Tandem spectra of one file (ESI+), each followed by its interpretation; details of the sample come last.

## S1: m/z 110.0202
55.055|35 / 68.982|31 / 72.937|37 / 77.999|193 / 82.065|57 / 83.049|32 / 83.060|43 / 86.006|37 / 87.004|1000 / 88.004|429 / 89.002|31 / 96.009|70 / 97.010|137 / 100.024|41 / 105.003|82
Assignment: Reads as magnesium adduct ion (MgC2H4N3O+). Confidence 0.91. Retention 1.4 min.

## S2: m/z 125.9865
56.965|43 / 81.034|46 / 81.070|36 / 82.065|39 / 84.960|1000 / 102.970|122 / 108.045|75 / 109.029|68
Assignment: Reads as calcium adduct ion (CaC3H4NO2+). Confidence 0.65. Retention 1.3 min.

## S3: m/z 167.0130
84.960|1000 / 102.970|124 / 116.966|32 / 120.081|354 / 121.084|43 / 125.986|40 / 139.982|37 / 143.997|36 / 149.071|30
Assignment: Reads as calcium adduct ion (CaC5H7N2O2+). Confidence 0.86. Retention 1.3 min.

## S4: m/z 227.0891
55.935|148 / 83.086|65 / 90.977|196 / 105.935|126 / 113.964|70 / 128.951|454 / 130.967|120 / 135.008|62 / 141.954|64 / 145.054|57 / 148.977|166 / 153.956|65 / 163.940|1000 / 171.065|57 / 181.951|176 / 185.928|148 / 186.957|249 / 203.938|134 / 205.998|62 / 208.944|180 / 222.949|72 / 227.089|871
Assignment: Reads as inorganic or metal-containing ion. Confidence 0.80. Retention 1.5 min.

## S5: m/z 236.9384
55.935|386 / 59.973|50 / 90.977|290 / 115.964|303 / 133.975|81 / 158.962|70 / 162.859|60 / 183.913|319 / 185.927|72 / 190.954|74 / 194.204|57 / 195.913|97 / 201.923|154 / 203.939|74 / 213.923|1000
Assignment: Reads as inorganic or metal-containing ion. Confidence 0.80. Retention 1.3 min.

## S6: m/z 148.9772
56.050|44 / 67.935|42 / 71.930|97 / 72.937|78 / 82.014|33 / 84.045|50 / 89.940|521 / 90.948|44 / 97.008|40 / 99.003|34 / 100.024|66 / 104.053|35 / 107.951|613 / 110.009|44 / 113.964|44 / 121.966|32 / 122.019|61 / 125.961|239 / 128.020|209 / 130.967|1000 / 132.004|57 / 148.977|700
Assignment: Reads as inorganic or metal-containing ion. Confidence 0.80. Retention 1.4 min.

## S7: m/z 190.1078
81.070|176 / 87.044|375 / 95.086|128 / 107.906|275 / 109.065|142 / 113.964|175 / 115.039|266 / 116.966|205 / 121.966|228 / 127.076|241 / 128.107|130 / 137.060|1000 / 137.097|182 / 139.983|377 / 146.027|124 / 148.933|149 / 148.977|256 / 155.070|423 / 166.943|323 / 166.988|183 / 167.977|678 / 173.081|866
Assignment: Likely formula C8H12O4 ([M+NH4]+, ion C8H16NO4+). Confidence 0.85. Retention 1.3 min.
Fragment ions: 81.070 C6H9+ | 87.044 C4H7O2+ | 95.086 C7H11+ (loss of CH5NO4) | 109.065 C7H9O+ (loss of CH7NO3) | 115.039 C5H7O3+ (loss of C3H9NO) | 127.076 C7H11O2+ (loss of CH5NO2) | 137.060 C8H9O2+ (loss of 2 H2O + NH3) | 155.070 C8H11O3+ (loss of H2O + NH3) | 173.081 C8H13O4+ (loss of NH3)

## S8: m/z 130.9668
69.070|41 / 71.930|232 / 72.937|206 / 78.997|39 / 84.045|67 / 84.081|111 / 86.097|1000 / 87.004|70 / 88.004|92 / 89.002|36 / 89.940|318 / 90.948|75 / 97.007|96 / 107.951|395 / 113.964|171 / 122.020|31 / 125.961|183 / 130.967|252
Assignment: Reads as iron adduct ion (FeC2H5NO2+). Confidence 0.97. Retention 1.6 min.

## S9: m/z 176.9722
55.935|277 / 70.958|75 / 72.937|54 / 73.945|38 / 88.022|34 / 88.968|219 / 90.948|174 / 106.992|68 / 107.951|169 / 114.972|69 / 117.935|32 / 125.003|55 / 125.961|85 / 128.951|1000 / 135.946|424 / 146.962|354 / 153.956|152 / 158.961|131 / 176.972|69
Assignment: Reads as inorganic or metal-containing ion. Confidence 0.80. Retention 1.6 min.

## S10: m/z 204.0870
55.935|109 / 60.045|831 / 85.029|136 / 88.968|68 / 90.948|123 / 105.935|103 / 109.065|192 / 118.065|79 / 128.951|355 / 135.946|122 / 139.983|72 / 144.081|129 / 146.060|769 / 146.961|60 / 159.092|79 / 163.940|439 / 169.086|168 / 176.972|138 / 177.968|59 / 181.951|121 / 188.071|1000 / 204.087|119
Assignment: Ion formula probably C8H14NO5+. This spectrum alone may not be enough to confirm it. Some main peaks are unassigned, so the spectrum may be mixed. Retention 1.4 min.

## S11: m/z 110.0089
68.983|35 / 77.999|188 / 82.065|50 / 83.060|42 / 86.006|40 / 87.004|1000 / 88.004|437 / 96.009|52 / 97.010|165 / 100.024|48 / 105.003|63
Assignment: Reads as magnesium adduct ion (MgC3H4NO2+). Confidence 0.94. Retention 1.3 min.

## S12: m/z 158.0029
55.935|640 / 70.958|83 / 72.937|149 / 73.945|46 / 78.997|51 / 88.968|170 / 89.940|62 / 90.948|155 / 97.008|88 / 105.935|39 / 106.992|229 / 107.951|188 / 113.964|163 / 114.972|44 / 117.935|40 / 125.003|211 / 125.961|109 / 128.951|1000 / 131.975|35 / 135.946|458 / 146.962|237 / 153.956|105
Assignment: Reads as inorganic or metal-containing ion. Confidence 0.80. Retention 1.5 min.

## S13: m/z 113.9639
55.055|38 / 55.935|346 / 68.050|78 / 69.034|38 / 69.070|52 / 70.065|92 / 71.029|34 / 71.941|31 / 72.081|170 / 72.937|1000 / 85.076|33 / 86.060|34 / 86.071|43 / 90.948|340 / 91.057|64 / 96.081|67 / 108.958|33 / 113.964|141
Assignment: Reads as iron adduct ion (FeC2H4NO+). Confidence 0.97. Retention 1.4 min.

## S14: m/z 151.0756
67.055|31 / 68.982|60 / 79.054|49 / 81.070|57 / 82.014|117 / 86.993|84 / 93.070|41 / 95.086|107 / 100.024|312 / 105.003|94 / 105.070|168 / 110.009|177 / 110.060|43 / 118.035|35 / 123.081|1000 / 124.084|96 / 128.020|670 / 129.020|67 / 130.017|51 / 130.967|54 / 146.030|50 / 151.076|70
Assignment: Ion formula C9H11O2+; adduct and structure open. Some main peaks are unassigned, so the spectrum may be mixed. Retention 1.5 min.

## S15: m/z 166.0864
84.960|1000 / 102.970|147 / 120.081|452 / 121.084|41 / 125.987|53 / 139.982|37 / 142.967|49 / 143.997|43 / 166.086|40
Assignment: Ion formula C9H12NO2+; adduct and structure open. Some main peaks are unassigned, so the spectrum may be mixed. Retention 1.4 min.

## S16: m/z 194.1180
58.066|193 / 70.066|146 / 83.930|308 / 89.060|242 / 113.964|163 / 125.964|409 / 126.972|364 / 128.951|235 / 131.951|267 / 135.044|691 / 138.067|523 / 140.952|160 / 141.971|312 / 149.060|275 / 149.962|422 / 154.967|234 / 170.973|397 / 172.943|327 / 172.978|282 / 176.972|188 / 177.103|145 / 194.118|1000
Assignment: Ion formula C11H16NO2+; adduct and structure open. This scan alone may not settle the call. Some main peaks are unassigned, so the spectrum may be mixed. Retention 1.6 min.

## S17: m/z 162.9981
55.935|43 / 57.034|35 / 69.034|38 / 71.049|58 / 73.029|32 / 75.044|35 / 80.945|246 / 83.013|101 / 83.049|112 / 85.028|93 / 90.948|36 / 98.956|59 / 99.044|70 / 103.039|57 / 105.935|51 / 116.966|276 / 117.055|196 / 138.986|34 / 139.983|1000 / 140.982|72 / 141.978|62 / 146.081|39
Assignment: Reads as inorganic or metal-containing ion. This scan alone may not settle the call. Confidence 0.78. Retention 1.6 min.

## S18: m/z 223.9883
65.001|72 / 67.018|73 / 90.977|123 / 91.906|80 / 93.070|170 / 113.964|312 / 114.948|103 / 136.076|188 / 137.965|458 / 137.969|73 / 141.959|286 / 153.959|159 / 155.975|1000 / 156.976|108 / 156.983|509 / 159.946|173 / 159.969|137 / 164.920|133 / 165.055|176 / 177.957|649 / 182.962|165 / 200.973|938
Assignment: Reads as inorganic or metal-containing ion. Confidence 0.80. Retention 1.3 min.

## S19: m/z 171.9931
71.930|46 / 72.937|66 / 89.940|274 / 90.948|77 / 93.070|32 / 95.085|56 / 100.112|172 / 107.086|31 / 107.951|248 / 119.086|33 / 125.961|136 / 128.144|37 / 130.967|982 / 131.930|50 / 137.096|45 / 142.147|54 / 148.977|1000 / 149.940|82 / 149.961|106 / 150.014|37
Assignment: Reads as inorganic or metal-containing ion. Confidence 0.80. Retention 1.6 min.

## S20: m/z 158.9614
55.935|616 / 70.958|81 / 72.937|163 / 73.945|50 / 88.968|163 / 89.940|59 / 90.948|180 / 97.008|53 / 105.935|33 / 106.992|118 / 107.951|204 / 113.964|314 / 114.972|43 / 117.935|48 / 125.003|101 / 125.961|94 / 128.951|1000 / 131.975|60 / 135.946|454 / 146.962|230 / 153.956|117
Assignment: Reads as inorganic or metal-containing ion. Confidence 0.80. Retention 1.6 min.

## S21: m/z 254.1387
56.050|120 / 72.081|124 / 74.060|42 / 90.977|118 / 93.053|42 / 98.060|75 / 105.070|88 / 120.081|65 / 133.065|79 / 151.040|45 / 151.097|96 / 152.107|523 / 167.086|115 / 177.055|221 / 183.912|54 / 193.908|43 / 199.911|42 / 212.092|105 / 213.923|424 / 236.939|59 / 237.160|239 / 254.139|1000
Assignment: Likely formula C13H19NO4 ([M+H]+, ion C13H20NO4+). This scan alone may not settle the call. Confidence 0.71. Retention 1.3 min.
Fragment ions: 56.050 C3H6N+ | 72.081 C4H10N+ | 74.060 C3H8NO+ | 98.060 C5H8NO+ | 105.070 C8H9+ | 120.081 C8H10N+ | 133.065 C9H9O+ | 151.040 C8H7O3+ | 151.097 C6H15O4+ | 152.107 C9H14NO+ | 177.055 C10H9O3+ (loss of C3H11NO) | 212.092 C10H14NO4+ (loss of C3H6) | 254.139 precursor

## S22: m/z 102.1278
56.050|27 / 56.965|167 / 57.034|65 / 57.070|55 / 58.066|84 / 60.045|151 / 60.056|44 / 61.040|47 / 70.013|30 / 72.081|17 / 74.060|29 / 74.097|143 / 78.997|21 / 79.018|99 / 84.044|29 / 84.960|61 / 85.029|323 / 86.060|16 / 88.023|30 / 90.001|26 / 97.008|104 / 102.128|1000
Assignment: Likely formula C6H15N ([M+H]+, ion C6H16N+). Retention 1.5 min.

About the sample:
Source: Homo sapiens
Mass spectrometer: Q Exactive
Study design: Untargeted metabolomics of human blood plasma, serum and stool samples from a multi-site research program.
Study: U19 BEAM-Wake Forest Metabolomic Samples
